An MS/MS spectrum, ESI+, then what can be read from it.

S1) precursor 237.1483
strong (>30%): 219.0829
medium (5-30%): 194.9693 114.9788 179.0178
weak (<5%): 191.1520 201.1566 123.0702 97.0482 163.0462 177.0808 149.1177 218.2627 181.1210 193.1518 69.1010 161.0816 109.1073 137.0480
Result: Composition C14H21O3+; not identified further. This scan alone may not settle the call. Some main peaks are unassigned, so the spectrum may be mixed. Elutes at 6.3 min.

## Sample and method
Species: Homo sapiens
MS platform: LTQ Orbitrap Velos
Study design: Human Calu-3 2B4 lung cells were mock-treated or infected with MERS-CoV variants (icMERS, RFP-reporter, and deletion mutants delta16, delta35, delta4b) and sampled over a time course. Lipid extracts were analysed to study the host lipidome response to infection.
Time: 12 hours
Treatment: MERS-CoV delta4b mutant infection
Material: Calu-3 2B4 cells
Method: lipidomics, positive mode
Title: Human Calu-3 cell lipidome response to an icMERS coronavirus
